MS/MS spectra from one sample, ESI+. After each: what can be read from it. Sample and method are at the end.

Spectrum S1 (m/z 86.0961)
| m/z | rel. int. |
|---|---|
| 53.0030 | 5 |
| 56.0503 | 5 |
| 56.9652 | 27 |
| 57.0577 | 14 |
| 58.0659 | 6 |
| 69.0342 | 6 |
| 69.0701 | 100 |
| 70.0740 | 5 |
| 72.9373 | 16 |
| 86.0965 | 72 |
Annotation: Likely formula C5H11N ([M+H]+, ion C5H12N+). Confidence 0.75. Observed at 112 s.
Annotated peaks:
  86.0965 = C5H12N+ (precursor)
  69.0701 = C5H9+
  58.0659 = C3H8N+
  56.0503 = C3H6N+
Ranked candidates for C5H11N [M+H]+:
  8% Piperidine, C1CCNCC1
  7% pentan-2-imine, CCCC(C)=N
  85% none of these

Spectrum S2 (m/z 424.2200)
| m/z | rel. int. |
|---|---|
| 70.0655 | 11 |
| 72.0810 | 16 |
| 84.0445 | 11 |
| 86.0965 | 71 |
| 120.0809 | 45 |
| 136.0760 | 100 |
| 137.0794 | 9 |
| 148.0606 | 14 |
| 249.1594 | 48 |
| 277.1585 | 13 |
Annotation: Small ions: 120.0809 C8H10N+, 86.0965 C5H12N+, 84.0445 C4H6NO+, 72.0810 C4H10N+, 70.0655 C4H8N+. Often a marker: 120.0809 (phenylalanine immonium), 86.0965 (leucine or isoleucine immonium); isomers are possible. Observed at 84 s.

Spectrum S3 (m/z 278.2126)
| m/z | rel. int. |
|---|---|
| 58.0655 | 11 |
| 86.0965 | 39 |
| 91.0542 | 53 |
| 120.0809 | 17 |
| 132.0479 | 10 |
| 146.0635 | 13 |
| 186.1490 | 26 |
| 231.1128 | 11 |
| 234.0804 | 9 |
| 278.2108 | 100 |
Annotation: Likely formula C17H28NO2 ([M]+, ion C17H28NO2+). Confidence 0.84. Observed at 164 s.
Annotated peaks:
  278.2108 = C17H28NO2+ (precursor)
  186.1490 = C10H20NO2+
  120.0809 = C8H10N+
  91.0542 = C7H7+
  86.0965 = C5H12N+
  58.0655 = C3H8N+
Ranked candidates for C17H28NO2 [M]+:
  17% C[N+](C)(CCCCCCCC(=O)O)Cc1ccccc1 (in silico)
  83% none of these

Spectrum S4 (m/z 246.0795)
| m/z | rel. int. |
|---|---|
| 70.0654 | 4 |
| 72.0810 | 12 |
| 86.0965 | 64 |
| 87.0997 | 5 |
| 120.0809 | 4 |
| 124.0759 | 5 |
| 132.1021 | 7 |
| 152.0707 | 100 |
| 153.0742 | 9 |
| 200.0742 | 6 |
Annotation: Ranked ion formulas (unconfirmed): C10H16NO4S+ (89% of fragment height). The first would be C10H15NO4S as [M+H]+. If C10H16NO4S+: assigned ions: 200.0742 C9H14NO2S+, 152.0707 C8H10NO2+, 132.1021 C6H14NO2+, 124.0759 C7H10NO+, 120.0809 C8H10N+, 86.0965 C5H12N+, 72.0810 C4H10N+, 70.0654 C4H8N+. Observed at 138 s.

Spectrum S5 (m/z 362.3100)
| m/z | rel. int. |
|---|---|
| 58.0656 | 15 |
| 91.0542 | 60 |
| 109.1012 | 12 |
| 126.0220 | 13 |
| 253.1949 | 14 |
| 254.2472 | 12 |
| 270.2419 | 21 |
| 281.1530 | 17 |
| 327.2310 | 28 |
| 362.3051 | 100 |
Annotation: Small ions: 109.1012 C8H13+, 91.0542 C7H7+, 58.0656 C3H8N+. Often a marker: 91.0542 (benzyl or tropylium); isomers are possible. Observed at 210 s.

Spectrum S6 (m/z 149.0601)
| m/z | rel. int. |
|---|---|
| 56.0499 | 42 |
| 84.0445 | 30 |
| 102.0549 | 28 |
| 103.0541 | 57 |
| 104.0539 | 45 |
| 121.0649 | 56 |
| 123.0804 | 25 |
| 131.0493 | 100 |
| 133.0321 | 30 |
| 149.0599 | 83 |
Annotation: Likely formula C9H8O2 ([M+H]+, ion C9H9O2+). Confidence 0.75. Observed at 158 s.
Annotated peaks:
  149.0599 = C9H9O2+ (precursor)
  131.0493 = C9H7O+
  121.0649 = C8H9O+
  103.0541 = C8H7+

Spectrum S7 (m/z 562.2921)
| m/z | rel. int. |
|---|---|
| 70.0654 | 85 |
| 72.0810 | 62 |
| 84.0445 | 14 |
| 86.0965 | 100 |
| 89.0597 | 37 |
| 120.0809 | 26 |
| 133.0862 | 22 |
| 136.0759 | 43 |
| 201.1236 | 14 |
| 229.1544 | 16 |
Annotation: Small ions: 120.0809 C8H10N+, 89.0597 C4H9O2+, 86.0965 C5H12N+, 84.0445 C4H6NO+, 72.0810 C4H10N+, 70.0654 C4H8N+. Often a marker: 120.0809 (phenylalanine immonium), 89.0597 (polyethylene glycol unit), 86.0965 (leucine or isoleucine immonium); isomers are possible. Observed at 149 s.

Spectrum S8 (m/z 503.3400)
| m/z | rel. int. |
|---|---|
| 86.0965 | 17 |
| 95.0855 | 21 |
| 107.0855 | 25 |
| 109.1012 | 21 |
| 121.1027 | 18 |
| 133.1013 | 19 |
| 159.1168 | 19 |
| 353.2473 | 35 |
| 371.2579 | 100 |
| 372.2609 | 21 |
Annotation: Small ions: 159.1168 C12H15+, 133.1013 C10H13+, 109.1012 C8H13+, 107.0855 C8H11+, 95.0855 C7H11+, 86.0965 C5H12N+. Often a marker: 86.0965 (leucine or isoleucine immonium); isomers are possible. Observed at 214 s.

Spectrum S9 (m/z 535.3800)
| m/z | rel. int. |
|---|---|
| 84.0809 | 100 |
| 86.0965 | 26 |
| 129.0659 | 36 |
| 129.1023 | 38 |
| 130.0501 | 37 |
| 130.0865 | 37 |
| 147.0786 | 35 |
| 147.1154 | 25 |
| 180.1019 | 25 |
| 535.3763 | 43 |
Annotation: Small ions: 130.0501 C5H8NO3+, 86.0965 C5H12N+, 84.0809 C5H10N+. Often a marker: 86.0965 (leucine or isoleucine immonium), 84.0809 (lysine or pipecolate immonium); isomers are possible. Observed at 199 s.

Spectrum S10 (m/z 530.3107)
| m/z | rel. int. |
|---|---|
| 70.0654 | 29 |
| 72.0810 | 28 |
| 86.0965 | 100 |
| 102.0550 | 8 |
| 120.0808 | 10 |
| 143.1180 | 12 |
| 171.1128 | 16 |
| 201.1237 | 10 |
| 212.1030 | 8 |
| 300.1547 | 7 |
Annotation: Small ions: 120.0808 C8H10N+, 102.0550 C4H8NO2+, 86.0965 C5H12N+, 72.0810 C4H10N+, 70.0654 C4H8N+. Often a marker: 86.0965 (leucine or isoleucine immonium), 70.0654 (proline immonium); isomers are possible. Observed at 149 s.

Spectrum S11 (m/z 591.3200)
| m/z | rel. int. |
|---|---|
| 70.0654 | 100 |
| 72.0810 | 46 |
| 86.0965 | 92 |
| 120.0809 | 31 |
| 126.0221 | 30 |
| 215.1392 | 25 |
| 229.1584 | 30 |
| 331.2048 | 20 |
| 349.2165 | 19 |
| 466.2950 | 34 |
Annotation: Small ions: 120.0809 C8H10N+, 86.0965 C5H12N+, 72.0810 C4H10N+, 70.0654 C4H8N+. Often a marker: 120.0809 (phenylalanine immonium), 86.0965 (leucine or isoleucine immonium), 70.0654 (proline immonium); isomers are possible. Observed at 157 s.

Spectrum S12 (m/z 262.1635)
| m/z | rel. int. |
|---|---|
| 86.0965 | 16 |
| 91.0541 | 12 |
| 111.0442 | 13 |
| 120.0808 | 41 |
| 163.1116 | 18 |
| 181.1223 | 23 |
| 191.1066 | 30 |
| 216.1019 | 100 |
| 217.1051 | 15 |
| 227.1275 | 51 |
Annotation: Composition C12H24NO5+; not identified further. Confidence 1.00. Observed at 186 s.
Annotated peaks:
  227.1275 = C12H19O4+
  191.1066 = C12H15O2+
  181.1223 = C11H17O2+
  163.1116 = C11H15O+
  111.0442 = C6H7O2+
  91.0541 = C7H7+

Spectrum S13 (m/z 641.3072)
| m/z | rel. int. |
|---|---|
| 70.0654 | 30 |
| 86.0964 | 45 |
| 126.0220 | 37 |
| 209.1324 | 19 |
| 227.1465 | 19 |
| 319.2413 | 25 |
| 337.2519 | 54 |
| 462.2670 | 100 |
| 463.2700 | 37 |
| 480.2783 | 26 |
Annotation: Small ions: 86.0964 C5H12N+, 70.0654 C4H8N+. Often a marker: 86.0964 (leucine or isoleucine immonium), 70.0654 (proline immonium); isomers are possible. Observed at 178 s.

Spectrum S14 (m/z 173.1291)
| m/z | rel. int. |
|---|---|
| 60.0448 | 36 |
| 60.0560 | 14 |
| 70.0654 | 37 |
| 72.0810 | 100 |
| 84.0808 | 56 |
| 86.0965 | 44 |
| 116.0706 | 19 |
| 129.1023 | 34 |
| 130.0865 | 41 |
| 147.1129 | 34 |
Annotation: Likely formula C8H16N2O2 ([M+H]+, ion C8H17N2O2+). Confidence 0.71. Observed at 52 s.
Annotated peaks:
  147.1129 = C6H15N2O2+
  130.0865 = C6H12NO2+
  129.1023 = C6H13N2O+
  116.0706 = C5H10NO2+
  86.0965 = C5H12N+
  84.0808 = C5H10N+
  72.0810 = C4H10N+
  70.0654 = C4H8N+
  60.0448 = C2H6NO+

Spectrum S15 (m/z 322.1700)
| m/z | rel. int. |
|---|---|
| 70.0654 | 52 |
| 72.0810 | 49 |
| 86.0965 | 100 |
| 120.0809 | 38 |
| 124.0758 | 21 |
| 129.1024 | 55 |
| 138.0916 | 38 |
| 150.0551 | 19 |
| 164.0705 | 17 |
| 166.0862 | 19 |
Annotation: Small ions: 120.0809 C8H10N+, 86.0965 C5H12N+, 72.0810 C4H10N+, 70.0654 C4H8N+. Often a marker: 120.0809 (phenylalanine immonium), 86.0965 (leucine or isoleucine immonium), 70.0654 (proline immonium); isomers are possible. Observed at 139 s.

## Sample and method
Organism: Mus musculus
MS platform: Q Exactive
Preparation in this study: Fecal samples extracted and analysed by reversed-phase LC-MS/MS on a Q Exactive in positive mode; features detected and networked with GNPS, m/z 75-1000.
Genotype: Ldlr knockout
Health: healthy
Time: age 13 weeks
Treatment: air (control)
Material: feces
Medium: high-fat diet
Method: RPLC positive mode Q Exactive
Study: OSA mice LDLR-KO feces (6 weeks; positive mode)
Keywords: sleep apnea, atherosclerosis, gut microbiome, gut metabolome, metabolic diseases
